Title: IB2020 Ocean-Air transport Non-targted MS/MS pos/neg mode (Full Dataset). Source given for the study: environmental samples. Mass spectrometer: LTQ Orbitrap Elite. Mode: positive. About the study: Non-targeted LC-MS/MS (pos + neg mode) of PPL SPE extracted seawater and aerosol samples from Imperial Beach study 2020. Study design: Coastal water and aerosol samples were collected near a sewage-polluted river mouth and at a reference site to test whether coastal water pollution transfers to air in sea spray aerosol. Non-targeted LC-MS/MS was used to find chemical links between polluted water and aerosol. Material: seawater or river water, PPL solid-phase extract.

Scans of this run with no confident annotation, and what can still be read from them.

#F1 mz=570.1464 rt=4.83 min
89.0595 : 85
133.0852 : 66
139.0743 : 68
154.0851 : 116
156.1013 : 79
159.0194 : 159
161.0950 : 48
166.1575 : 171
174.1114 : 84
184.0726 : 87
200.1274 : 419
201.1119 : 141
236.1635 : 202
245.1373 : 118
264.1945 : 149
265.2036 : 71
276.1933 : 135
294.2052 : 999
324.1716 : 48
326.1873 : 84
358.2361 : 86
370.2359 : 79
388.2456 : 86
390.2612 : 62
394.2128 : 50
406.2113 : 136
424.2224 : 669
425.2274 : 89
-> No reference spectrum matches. No formula scored well. Fragments with one fitting formula: 174.1114 C8H16NO3+, 166.1575 C11H20N+, 156.1013 C8H14NO2+, 154.0851 C8H12NO2+, 133.0852 C6H13O3+, 89.0595 C4H9O2+.

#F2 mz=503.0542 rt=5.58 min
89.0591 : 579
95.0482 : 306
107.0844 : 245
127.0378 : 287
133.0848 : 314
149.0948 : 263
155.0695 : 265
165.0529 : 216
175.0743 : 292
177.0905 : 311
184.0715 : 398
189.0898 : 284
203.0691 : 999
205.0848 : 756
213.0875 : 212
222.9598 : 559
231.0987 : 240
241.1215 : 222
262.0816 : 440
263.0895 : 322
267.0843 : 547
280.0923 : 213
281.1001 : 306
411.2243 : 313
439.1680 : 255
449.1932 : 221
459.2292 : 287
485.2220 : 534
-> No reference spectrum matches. No formula scored well. Fragments with one fitting formula: 155.0695 C8H11O3+, 149.0948 C10H13O+, 133.0848 C6H13O3+, 127.0378 C6H7O3+, 107.0844 C8H11+, 95.0482 C6H7O+, 89.0591 C4H9O2+.

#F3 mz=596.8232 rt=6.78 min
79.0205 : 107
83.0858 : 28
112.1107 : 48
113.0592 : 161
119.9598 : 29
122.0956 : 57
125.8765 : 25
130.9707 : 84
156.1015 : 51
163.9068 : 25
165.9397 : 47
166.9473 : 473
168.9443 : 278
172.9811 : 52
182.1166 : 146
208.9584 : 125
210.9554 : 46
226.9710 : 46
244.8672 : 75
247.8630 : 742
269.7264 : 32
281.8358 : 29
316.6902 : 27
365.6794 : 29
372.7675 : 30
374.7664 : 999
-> Reads as inorganic or metal-containing ion.

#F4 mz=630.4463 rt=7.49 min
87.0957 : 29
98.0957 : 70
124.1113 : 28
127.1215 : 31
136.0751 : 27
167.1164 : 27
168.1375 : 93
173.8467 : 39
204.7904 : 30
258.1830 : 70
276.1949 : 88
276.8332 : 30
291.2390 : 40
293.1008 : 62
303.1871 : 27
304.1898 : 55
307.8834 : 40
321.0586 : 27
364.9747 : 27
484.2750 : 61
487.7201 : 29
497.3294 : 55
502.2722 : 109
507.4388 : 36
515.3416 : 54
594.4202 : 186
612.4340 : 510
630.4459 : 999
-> Best ion formula, uncertain: C36H60N3O6+.
Annotated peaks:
  m/z 630.4459 precursor
  m/z 612.4340 C36H58N3O5+ (loss of H2O)
  m/z 293.1008 C15H17O6+
  m/z 276.1949 C17H26NO2+
  m/z 258.1830 C17H24NO+
  m/z 168.1375 C10H18NO+
  m/z 167.1164 C9H15N2O+
  m/z 136.0751 C8H10NO+
  m/z 127.1215 C7H15N2+
  m/z 124.1113 C8H14N+
  m/z 98.0957 C6H12N+

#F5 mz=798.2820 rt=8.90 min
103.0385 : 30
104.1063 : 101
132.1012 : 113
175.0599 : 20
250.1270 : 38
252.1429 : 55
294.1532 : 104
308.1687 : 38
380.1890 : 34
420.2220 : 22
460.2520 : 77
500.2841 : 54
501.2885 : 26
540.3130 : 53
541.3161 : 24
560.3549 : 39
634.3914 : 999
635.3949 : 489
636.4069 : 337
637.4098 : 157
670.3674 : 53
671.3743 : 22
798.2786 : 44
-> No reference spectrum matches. No formula scored well. Fragments with one fitting formula: 132.1012 C6H14NO2+, 104.1063 C5H14NO+.

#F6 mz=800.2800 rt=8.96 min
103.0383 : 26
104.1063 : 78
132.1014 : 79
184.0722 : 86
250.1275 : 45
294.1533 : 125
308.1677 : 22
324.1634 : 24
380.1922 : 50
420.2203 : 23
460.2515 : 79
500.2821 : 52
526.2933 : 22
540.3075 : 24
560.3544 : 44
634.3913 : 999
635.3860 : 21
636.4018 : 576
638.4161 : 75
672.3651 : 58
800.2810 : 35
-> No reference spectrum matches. No formula scored well. Fragments with one fitting formula: 132.1014 C6H14NO2+, 104.1063 C5H14NO+.

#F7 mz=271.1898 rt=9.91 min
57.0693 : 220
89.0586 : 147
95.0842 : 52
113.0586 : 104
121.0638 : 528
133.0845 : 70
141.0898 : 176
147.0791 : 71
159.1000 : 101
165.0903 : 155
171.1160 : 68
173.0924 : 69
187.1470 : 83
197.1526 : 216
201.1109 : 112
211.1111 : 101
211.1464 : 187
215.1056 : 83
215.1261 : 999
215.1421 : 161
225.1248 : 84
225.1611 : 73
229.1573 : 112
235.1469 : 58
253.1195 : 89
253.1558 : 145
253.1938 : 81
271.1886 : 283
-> C15H27O4+; most likely C15H26O4 as [M+H]+. No structure assigned.
Annotated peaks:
  m/z 271.1886 precursor
  m/z 215.1261 C11H19O4+ (loss of C4H8)
  m/z 201.1109 C10H17O4+ (loss of C5H10)
  m/z 197.1526 C12H21O2+ (loss of C3H6O2)
  m/z 187.1470 C14H19+ (loss of CH8O4)
  m/z 171.1160 C13H15+ (loss of C2H12O4)
  m/z 159.1000 C8H15O3+ (loss of C7H12O)
  m/z 147.0791 C10H11O+ (loss of C5H16O3)
  m/z 141.0898 C8H13O2+ (loss of C7H14O2)
  m/z 121.0638 C8H9O+ (loss of C7H18O3)
  m/z 113.0586 C6H9O2+ (loss of C9H18O2)
  m/z 95.0842 C7H11+ (loss of C8H16O4)
  m/z 57.0693 C4H9+

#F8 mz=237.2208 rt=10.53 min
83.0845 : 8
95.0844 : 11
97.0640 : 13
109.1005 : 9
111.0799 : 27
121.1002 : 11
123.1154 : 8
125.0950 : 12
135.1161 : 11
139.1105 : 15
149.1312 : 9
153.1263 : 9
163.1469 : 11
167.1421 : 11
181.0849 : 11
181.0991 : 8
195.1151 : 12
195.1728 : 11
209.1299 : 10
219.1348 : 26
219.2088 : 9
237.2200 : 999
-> C16H29O+; most likely C16H28O as [M+H]+. No structure assigned.
Annotated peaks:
  m/z 237.2200 precursor
  m/z 219.2088 C16H27+ (loss of H2O)
  m/z 195.1728 C13H23O+ (loss of C3H6)
  m/z 167.1421 C11H19O+ (loss of C5H10)
  m/z 163.1469 C12H19+ (loss of C4H10O)
  m/z 153.1263 C10H17O+ (loss of C6H12)
  m/z 149.1312 C11H17+ (loss of C5H12O)
  m/z 139.1105 C9H15O+ (loss of C7H14)
  m/z 135.1161 C10H15+ (loss of C6H14O)
  m/z 125.0950 C8H13O+ (loss of C8H16)
  m/z 123.1154 C9H15+ (loss of C7H14O)
  m/z 121.1002 C9H13+ (loss of C7H16O)
  m/z 111.0799 C7H11O+ (loss of C9H18)
  m/z 109.1005 C8H13+ (loss of C8H16O)
  m/z 97.0640 C6H9O+ (loss of C10H20)
  m/z 95.0844 C7H11+ (loss of C9H18O)
  m/z 83.0845 C6H11+ (loss of C10H18O)

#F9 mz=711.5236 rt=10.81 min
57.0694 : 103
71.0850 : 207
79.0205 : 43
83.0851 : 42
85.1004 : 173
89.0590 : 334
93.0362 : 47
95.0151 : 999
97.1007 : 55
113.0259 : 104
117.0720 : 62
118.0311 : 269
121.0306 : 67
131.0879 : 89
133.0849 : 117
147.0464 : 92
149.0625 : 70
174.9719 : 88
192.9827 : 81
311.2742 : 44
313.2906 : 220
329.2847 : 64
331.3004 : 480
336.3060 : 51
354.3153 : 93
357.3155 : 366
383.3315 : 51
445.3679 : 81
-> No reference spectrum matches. No formula scored well. Fragments with one fitting formula: 133.0849 C6H13O3+, 97.1007 C7H13+, 89.0590 C4H9O2+, 85.1004 C6H13+, 71.0850 C5H11+, 57.0694 C4H9+.
